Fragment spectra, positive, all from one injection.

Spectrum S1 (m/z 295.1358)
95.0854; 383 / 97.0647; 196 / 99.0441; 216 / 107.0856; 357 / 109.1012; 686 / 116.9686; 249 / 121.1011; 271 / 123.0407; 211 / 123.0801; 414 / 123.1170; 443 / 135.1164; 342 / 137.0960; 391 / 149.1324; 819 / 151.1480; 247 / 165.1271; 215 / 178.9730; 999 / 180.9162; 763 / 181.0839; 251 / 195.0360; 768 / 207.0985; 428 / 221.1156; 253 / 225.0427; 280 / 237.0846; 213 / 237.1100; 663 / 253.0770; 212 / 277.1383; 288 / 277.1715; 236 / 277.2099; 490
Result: Reads as siloxane background ion. This scan alone may not settle the call. Retention 86.7 min.

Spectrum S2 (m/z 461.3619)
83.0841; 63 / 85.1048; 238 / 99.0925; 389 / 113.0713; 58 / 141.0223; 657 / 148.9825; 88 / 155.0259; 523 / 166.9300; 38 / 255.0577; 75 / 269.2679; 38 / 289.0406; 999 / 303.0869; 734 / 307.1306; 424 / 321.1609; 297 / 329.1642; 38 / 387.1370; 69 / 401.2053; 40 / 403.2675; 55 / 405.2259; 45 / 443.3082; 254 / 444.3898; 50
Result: Composition C29H49O4+; not identified further. This scan alone may not settle the call. Much of the strong signal is not assigned to this ion. Retention 86.6 min.

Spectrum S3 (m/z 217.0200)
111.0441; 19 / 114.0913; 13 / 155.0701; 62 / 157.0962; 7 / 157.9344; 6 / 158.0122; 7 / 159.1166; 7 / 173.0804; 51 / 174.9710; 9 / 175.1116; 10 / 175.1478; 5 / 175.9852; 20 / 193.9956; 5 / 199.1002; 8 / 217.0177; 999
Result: Not annotated. Retention 87.4 min.

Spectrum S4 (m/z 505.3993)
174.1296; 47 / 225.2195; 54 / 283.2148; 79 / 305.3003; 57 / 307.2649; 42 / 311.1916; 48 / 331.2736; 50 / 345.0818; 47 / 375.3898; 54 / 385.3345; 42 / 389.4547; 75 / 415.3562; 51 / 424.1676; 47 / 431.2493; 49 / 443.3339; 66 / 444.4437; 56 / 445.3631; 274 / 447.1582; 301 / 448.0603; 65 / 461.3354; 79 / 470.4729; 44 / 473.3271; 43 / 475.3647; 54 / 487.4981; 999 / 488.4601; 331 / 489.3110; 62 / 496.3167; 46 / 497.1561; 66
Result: Tentative composition C30H53N2O4+. This scan alone may not settle the call. Much of the strong signal is not assigned to this ion. Retention 86.6 min.

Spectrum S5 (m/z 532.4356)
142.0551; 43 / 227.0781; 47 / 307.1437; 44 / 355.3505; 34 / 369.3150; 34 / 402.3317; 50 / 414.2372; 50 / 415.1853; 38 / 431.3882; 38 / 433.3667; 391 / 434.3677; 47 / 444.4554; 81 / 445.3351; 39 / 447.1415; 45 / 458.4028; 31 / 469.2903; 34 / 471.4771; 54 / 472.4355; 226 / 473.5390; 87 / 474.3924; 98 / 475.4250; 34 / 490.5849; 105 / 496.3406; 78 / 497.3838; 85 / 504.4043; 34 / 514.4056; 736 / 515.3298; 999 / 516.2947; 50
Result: Tentative composition C33H58NO4+. This scan alone may not settle the call. Retention 86.0 min.

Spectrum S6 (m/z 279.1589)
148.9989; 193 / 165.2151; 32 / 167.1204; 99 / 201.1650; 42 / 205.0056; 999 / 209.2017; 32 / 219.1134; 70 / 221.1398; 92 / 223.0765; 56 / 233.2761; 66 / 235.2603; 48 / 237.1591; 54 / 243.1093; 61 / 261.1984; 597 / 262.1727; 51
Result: Composition C16H23O4+; not identified further. This scan alone may not settle the call. Much of the strong signal is not assigned to this ion. Retention 87.5 min.

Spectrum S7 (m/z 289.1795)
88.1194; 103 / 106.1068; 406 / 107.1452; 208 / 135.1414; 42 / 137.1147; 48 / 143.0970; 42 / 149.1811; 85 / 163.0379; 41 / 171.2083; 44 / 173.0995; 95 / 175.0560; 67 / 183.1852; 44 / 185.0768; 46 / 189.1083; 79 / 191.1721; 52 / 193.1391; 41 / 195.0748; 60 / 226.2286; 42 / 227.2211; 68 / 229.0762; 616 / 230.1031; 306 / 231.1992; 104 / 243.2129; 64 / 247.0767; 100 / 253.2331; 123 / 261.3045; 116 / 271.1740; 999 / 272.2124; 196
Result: Tentative composition C18H25O3+. Much of the strong signal is not assigned to this ion. Retention 86.0 min.

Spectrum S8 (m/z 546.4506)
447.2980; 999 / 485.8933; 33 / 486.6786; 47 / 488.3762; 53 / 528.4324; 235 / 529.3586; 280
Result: Tentative composition C34H60NO4+. This scan alone may not settle the call. Much of the strong signal is not assigned to this ion. Retention 86.6 min.

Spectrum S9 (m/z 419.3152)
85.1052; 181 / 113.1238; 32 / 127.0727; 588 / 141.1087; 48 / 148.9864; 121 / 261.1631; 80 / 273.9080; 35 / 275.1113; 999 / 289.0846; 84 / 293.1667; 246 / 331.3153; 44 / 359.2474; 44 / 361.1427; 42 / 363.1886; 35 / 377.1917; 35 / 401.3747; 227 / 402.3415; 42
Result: Tentative composition C26H43O4+. This scan alone may not settle the call. Much of the strong signal is not assigned to this ion. Retention 86.8 min.

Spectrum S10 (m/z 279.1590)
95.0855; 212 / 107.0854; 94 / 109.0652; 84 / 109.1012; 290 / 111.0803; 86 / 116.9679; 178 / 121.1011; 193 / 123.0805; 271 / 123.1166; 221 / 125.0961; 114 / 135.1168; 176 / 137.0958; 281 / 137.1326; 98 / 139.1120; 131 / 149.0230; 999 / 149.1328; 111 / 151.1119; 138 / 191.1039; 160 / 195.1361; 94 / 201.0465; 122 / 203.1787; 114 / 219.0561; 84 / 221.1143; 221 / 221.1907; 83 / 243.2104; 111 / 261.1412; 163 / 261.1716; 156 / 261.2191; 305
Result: [M+H]+ of C16H22O4; a weak lead is Dibutyl phthalate, CCCCOC(=O)c1ccccc1C(=O)OCCCC or something close to it. Retention 86.4 min.
Ranked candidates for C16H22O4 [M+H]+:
0.11 Dibutyl phthalate, CCCCOC(=O)c1ccccc1C(=O)OCCCC
0.04 Octyl hydrogen phthalate, CCCCCCCCOC(=O)c1ccccc1C(=O)O
0.03 2-Methyl butyl propyl phthalate, CCCOC(=O)c1ccccc1C(=O)OCC(C)CC
0.82 not listed
Peaks:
151.1119 = C10H15O+ loss of C6H8O3
149.1328 = C11H17+ loss of C5H6O4
149.0230 = C8H5O3+ loss of C8H18O
139.1120 = C9H15O+ loss of C7H8O3
137.1326 = C10H17+ loss of C6H6O4
137.0958 = C9H13O+ loss of C7H10O3
135.1168 = C10H15+ loss of C6H8O4
125.0961 = C8H13O+ loss of C8H10O3
123.1166 = C9H15+ loss of C7H8O4
123.0805 = C8H11O+ loss of C8H12O3
121.1011 = C9H13+ loss of C7H10O4
111.0803 = C7H11O+ loss of C9H12O3
109.1012 = C8H13+ loss of C8H10O4
109.0652 = C7H9O+ loss of C9H14O3
107.0854 = C8H11+ loss of C8H12O4
95.0855 = C7H11+ loss of C9H12O4

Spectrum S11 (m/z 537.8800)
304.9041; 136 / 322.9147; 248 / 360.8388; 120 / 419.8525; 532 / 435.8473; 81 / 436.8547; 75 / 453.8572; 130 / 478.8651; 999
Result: Reads as inorganic or metal-containing ion. Retention 87.0 min.

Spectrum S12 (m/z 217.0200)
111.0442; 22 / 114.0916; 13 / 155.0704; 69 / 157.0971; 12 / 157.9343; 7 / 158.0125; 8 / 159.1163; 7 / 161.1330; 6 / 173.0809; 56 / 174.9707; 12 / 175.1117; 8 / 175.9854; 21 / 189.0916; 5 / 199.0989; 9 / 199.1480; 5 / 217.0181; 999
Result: Unassigned. Retention 86.4 min.

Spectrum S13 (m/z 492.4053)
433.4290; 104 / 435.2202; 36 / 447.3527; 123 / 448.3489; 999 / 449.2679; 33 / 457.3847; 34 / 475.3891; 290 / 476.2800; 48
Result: Tentative composition C30H54NO4+. This scan alone may not settle the call. Much of the strong signal is not assigned to this ion. Retention 87.1 min.

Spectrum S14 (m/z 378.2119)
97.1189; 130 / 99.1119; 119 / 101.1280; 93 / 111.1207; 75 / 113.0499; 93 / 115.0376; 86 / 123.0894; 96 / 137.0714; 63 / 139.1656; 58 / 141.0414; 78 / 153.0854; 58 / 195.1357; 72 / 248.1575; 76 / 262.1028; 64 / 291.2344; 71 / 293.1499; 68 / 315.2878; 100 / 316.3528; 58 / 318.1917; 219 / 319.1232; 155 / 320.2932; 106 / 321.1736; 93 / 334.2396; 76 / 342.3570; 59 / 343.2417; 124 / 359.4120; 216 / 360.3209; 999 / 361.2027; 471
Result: Neutral losses: C2H4O2 to 318.1917. Small ions: 137.0714 C7H9N2O+. Retention 86.2 min.

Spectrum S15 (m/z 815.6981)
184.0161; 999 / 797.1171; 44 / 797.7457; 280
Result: Probably SM 42:1;O2, C47H95N2O6P, as [M+H]+. Retention 86.8 min.
Peaks:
184.0161 = C7H7NO3P+

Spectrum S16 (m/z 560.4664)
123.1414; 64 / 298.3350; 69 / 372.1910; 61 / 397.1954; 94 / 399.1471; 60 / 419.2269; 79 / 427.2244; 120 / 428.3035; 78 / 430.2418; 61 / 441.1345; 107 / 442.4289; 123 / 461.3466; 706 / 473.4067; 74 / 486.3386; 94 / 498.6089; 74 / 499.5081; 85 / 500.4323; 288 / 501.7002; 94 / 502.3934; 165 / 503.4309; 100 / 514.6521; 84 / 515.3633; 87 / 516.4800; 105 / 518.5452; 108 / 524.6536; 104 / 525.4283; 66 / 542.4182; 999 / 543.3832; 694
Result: Composition C35H62NO4+; not identified further. This scan alone may not settle the call. Retention 86.9 min.

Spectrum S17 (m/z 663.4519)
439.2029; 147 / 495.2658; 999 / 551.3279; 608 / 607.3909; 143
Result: Likely Tris(2,4-di-tert-butylphenyl)phosphate, CC(C)(C)c1ccc(OP(=O)(Oc2ccc(C(C)(C)C)cc2C(C)(C)C)Oc2ccc(C(C)(C)C)cc2C(C)(C)C)c(C(C)(C)C)c1 (C42H63O4P, [M+H]+). Retention 86.7 min.
Ranked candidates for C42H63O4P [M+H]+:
0.80 Tris(2,4-di-tert-butylphenyl)phosphate, CC(C)(C)c1ccc(OP(=O)(Oc2ccc(C(C)(C)C)cc2C(C)(C)C)Oc2ccc(C(C)(C)C)cc2C(C)(C)C)c(C(C)(C)C)c1
0.04 tris(3,5-ditert-butylphenyl) phosphate, CC(C)(C)c1cc(OP(=O)(Oc2cc(C(C)(C)C)cc(C(C)(C)C)c2)Oc2cc(C(C)(C)C)cc(C(C)(C)C)c2)cc(C(C)(C)C)c1
0.16 not listed
Peaks:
607.3909 = C38H56O4P+ loss of C4H8
551.3279 = C34H48O4P+ loss of C8H16
495.2658 = C30H40O4P+ loss of C12H24
439.2029 = C26H32O4P+

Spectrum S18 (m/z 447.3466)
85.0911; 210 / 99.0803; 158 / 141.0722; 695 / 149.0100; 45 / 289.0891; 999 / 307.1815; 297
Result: Tentative composition C28H47O4+. This scan alone may not settle the call. Much of the strong signal is not assigned to this ion. Retention 87.5 min.

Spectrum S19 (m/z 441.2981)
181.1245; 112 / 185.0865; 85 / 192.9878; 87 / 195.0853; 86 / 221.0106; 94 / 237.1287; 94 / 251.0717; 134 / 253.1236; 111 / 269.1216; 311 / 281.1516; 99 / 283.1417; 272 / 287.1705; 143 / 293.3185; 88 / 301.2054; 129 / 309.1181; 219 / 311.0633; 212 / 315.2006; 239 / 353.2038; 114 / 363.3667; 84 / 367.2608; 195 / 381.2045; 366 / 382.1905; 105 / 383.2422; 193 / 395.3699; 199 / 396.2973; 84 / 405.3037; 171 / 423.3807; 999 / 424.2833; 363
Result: Tentative composition C26H42NaO4+. Another ion of the same compound would help confirm this. Retention 86.5 min.

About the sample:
Source: Mus musculus
Instrument: LTQ Orbitrap Velos
Study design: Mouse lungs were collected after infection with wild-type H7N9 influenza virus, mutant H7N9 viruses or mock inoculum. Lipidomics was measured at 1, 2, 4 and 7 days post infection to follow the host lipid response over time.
Sample: time: 2 days; material: lung; method: lipidomics LC-MS/MS positive mode, LTQ Orbitrap Velos
Title: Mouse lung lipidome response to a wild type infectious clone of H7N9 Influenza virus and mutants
Tags: omics, lipidomics, H7N9
